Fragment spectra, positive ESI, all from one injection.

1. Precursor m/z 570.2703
High	124.0395 [C6H6NO2+]
Low	80.0501 [C5H6N+] 96.0449 313.1796 436.2119
Best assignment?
Best ion formula, uncertain: C31H40NO9+. Energy setting: 27.5.
Possible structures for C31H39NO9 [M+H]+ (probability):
  CC1=CCC(OC(=O)c2cccnc2)C2C1(C)C1OC(O)(C(C)C)C(=O)OC1C1(C)OC3(CCC21C)COC(=O)C3 (11%)
  C=C1C(O)CC(OC(C)=O)C2(C)C1CC1CC(OC(=O)c3cccnc3)C(C)=C(C1C)C(OC(C)=O)C2OC(C)=O (3%)
  none of these (86%)

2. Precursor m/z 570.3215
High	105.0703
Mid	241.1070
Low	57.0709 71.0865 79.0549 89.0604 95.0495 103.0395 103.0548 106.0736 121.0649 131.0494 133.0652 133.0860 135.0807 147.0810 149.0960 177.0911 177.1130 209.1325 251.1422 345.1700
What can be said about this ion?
Formula candidates: C36H44NO5+ (score 0.67, explains 91%). Under C36H44NO5+: fragment formulas: 241.1070 C12H17O5+, 177.0911 C11H13O2+, 105.0703 C8H9+, 103.0548 C8H7+, 103.0395 C4H7O3+, 79.0549 C6H7+. Energy setting: 27.5.

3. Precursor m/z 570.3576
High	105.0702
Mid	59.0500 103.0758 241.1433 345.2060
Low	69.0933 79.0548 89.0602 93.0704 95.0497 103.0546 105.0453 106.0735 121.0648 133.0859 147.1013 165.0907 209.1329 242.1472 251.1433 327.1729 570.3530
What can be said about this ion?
Formula candidates: C37H48NO4+ (score 0.71, explains 84%). Under C37H48NO4+: peaks explained: 345.2060 C21H29O4+, 241.1433 C13H21O4+, 121.0648 C8H9O+, 105.0702 C8H9+, 103.0758 C5H11O2+, 79.0548 C6H7+, 59.0500 C3H7O+. Energy setting: 27.5.

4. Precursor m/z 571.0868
High	571.0867 [precursor]
Mid	105.0339 [C7H5O+] 169.0131 [C7H5O5+] 403.0810 [C23H15O7+]
Low	53.0394 [C4H5+] 68.9978 [C3HO2+] 77.0393 [C6H5+] 85.0291 [C4H5O2+] 95.0133 [C5H3O2+] 95.0496 [C6H7O+] 123.0081 151.0389 [C8H7O3+] 227.0341 [C13H7O4+] 241.0496 [C14H9O4+] 270.0521 [C15H10O5+•] 271.0593 283.0247 301.0334 377.0281 451.0282 507.0687 553.0746
Best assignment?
Best ion formula, uncertain: C30H19O12+. Energy setting: 27.5.

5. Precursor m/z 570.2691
High	124.0393 [C6H6NO2+]
Low	80.0500 [C5H6N+] 96.0448 105.0701
Which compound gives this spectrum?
Best ion formula, uncertain: C31H40NO9+. Energy setting: 27.5.
Possible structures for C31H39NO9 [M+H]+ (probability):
  CC1=CCC(OC(=O)c2cccnc2)C2C1(C)C1OC(O)(C(C)C)C(=O)OC1C1(C)OC3(CCC21C)COC(=O)C3 (11%)
  C=C1C(O)CC(OC(C)=O)C2(C)C1CC1CC(OC(=O)c3cccnc3)C(C)=C(C1C)C(OC(C)=O)C2OC(C)=O (3%)
  none of these (86%)

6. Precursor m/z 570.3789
High	89.0603 105.0702 [C8H9+] 133.0860
Mid	57.0708 [C4H9+] 59.0500 [C3H7O+] 71.0863 [C5H11+] 85.1018 [C6H13+] 87.0446 [C4H7O2+] 106.0737 177.1124
Low	69.0707 [C5H9+] 79.0548 [C6H7+] 81.0706 [C6H9+] 91.0547 [C7H7+] 93.0703 [C7H9+] 103.0546 [C8H7+] 119.0856 [C9H11+] 121.0649 [C8H9O+] 183.2110 [C13H27+] 221.1384 371.2267 553.4296
Which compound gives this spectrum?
Best ion formula, uncertain: C34H52NO6+. Energy setting: 27.5.

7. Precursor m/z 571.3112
High	95.0861 [C7H11+] 287.2368 [C20H31O+] 305.2473 [C20H33O2+] 313.0705 [C17H13O6+] 442.1501
Mid	67.0550 [C5H7+] 69.0341 [C4H5O+] 81.0705 [C6H9+] 85.0291 [C4H5O2+] 93.0703 [C7H9+] 105.0703 [C8H9+] 107.0858 [C8H11+] 109.1016 [C8H13+] 119.0857 [C9H11+] 121.0285 [C7H5O2+] 121.1013 [C9H13+] 127.0391 [C6H7O3+] 133.1011 [C10H13+] 149.1326 [C11H17+] 323.2576 [C20H35O3+] 382.1281 419.0755
What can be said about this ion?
C29H47O11+; most likely C29H46O11 as [M+H]+. No structure assigned. Class: Prenol lipids. Energy setting: 27.5.

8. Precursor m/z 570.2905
High	109.0651 [C7H9O+] 313.1795 [C20H25O3+] 391.2112 [C22H31O6+]
Mid	81.0705 [C6H9+] 85.0289 [C4H5O2+] 91.0548 [C7H7+] 93.0704 [C7H9+] 95.0860 [C7H11+] 105.0701 [C8H9+] 107.0858 [C8H11+] 119.0857 [C9H11+] 121.1013 [C9H13+] 131.0854 [C10H11+] 133.1012 [C10H13+] 143.0856 [C11H11+] 145.1011 [C11H13+] 157.1011 [C12H13+] 159.1170 [C12H15+] 271.1681 295.1688 [C20H23O2+] 331.1894 373.2004 [C22H29O5+]
Best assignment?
C28H44NO11+; most likely C28H40O11 as [M+NH4]+. No structure assigned. Energy setting: 27.5.

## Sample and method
Study organism: Scutellaria barbata
Mass spectrometer: Q Exactive
Data set: Reference metabolome of Scutellaria barbata, several tissues, redundant spectra removed
